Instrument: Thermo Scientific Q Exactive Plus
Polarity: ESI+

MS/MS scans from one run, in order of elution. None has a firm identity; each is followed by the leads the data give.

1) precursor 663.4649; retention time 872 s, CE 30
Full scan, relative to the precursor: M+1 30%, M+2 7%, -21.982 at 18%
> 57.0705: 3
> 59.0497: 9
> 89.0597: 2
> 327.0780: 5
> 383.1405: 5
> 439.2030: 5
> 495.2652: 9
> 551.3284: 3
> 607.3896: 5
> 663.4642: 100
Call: Ion formula C33H68NaO11+; adduct and structure open. This ion alone may not settle the call.

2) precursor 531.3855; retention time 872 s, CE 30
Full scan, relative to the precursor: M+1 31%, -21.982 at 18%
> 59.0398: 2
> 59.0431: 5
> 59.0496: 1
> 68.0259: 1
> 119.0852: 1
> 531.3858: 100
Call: Ion formula C27H56NaO8+; adduct and structure open. This ion alone may not settle the call.

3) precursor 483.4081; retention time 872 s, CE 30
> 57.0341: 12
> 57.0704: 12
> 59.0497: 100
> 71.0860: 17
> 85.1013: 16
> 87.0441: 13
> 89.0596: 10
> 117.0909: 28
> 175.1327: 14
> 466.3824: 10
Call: Likely formula C25H52O7 ([M+NH4]+, ion C25H56NO7+). Class: Organooxygen compounds. The selected precursor is its M+1 isotope peak. Confidence 0.92. The spectrum may be mixed.

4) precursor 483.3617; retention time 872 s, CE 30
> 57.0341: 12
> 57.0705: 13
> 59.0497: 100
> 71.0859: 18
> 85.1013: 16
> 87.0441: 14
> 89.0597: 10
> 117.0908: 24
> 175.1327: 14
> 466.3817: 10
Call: Small ions: 117.0908 C6H13O2+, 89.0597 C4H9O2+, 87.0441 C4H7O2+, 85.1013 C6H13+, 71.0859 C5H11+, 59.0497 C3H7O+, 57.0705 C4H9+, 57.0341 C3H5O+. Ranked ion formulas (unconfirmed): C27H51N2O3S+ 0.14. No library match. The spectrum may be mixed.

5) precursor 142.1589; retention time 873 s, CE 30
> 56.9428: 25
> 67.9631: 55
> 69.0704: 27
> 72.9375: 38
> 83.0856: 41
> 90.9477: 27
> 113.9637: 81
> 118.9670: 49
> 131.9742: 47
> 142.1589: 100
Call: Ion formula probably C9H20N+. Much of the strong signal is not assigned to this ion. The spectrum may be mixed.

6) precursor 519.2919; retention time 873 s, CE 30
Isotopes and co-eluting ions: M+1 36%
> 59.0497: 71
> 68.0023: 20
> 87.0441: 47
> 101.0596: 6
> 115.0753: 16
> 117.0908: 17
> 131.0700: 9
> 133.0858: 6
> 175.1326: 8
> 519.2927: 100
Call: Ranked ion formulas (unconfirmed): C22H48O11P+ 0.57. The first would be C22H47O11P as [M+H]+. Under C22H48O11P+: assigned ions: 175.1326 C9H19O3+, 133.0858 C6H13O3+, 131.0700 C6H11O3+, 117.0908 C6H13O2+, 115.0753 C6H11O2+, 101.0596 C5H9O2+, 87.0441 C4H7O2+, 59.0497 C3H7O+. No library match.

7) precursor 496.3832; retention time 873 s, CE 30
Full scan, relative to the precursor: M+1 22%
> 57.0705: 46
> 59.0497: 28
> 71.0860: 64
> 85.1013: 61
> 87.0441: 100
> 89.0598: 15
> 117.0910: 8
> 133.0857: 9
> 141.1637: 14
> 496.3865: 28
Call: Ion formula probably C25H54NO8+. Confidence 0.66.
Fragment ions: m/z 57.0705 C4H9+; m/z 59.0497 C3H7O+; m/z 71.0860 C5H11+; m/z 85.1013 C6H13+; m/z 87.0441 C4H7O2+; m/z 89.0598 C4H9O2+; m/z 117.0910 C6H13O2+; m/z 133.0857 C6H13O3+; m/z 141.1637 C10H21+; m/z 496.3865 precursor

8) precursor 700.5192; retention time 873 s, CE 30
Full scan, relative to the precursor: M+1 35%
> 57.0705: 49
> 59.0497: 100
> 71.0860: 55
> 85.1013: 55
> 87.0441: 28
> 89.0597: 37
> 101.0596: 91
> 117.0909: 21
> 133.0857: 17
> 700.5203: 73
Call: Likely formula C35H70O12 ([M+NH4]+, ion C35H74NO12+). Confidence 0.78.
Fragment ions: m/z 57.0705 C4H9+; m/z 59.0497 C3H7O+; m/z 71.0860 C5H11+; m/z 85.1013 C6H13+; m/z 87.0441 C4H7O2+; m/z 89.0597 C4H9O2+; m/z 101.0596 C5H9O2+; m/z 117.0909 C6H13O2+; m/z 133.0857 C6H13O3+; m/z 700.5203 precursor

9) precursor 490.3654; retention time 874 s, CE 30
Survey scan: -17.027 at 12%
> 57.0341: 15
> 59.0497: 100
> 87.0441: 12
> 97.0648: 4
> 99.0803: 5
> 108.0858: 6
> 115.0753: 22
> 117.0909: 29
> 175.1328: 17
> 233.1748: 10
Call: Small ions: 117.0909 C6H13O2+, 115.0753 C6H11O2+, 99.0803 C6H11O+, 87.0441 C4H7O2+, 59.0497 C3H7O+, 57.0341 C3H5O+. Formula: undetermined. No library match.

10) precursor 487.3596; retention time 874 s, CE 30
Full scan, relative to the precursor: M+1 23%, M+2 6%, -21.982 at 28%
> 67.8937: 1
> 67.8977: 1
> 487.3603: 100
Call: Ion formula C25H52NaO7+; adduct and structure open. This ion alone may not settle the call.

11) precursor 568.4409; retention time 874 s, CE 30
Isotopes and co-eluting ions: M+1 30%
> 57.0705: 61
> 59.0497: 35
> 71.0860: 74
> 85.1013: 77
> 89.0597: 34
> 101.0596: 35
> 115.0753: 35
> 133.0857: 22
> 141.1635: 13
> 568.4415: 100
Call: Likely formula C29H58O9 ([M+NH4]+, ion C29H62NO9+). Confidence 0.88.
Fragment ions: m/z 57.0705 C4H9+; m/z 59.0497 C3H7O+; m/z 71.0860 C5H11+; m/z 85.1013 C6H13+; m/z 89.0597 C4H9O2+; m/z 101.0596 C5H9O2+; m/z 115.0753 C6H11O2+; m/z 133.0857 C6H13O3+; m/z 141.1635 C10H21+; m/z 568.4415 precursor

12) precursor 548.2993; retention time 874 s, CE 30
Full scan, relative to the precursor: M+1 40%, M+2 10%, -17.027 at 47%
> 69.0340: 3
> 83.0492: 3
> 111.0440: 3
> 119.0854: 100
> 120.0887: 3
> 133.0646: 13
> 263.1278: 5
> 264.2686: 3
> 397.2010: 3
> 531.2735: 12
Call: Mass differences fit NH3 to 531.2735. Ranked ion formulas (unconfirmed): C33H42NO6+ 0.82. Under C33H42NO6+: fragment formulas: 531.2735 C33H39O6+, 263.1278 C15H19O4+, 133.0646 C9H9O+, 119.0854 C9H11+. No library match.

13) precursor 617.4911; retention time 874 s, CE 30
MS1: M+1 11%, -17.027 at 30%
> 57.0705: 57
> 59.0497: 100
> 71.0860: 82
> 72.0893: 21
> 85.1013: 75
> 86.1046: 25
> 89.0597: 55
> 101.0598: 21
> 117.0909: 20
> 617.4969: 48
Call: Small ions: 117.0909 C6H13O2+, 101.0598 C5H9O2+, 89.0597 C4H9O2+, 85.1013 C6H13+, 71.0860 C5H11+, 59.0497 C3H7O+, 57.0705 C4H9+. Often a marker: 89.0597 (polyethylene glycol unit); isomers are possible. Formula: undetermined. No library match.

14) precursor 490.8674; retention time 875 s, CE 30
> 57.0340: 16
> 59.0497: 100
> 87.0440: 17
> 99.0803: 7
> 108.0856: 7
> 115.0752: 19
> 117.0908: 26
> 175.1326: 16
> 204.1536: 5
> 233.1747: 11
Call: Small ions: 117.0908 C6H13O2+, 115.0752 C6H11O2+, 99.0803 C6H11O+, 87.0440 C4H7O2+, 59.0497 C3H7O+, 57.0340 C3H5O+. Formula: undetermined. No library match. The spectrum may be mixed.

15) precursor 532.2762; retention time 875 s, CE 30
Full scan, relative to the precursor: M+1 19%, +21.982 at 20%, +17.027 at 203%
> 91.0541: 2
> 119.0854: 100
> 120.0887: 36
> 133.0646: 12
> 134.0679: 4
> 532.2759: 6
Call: Small ions: 119.0854 C9H11+. Formula: undetermined. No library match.
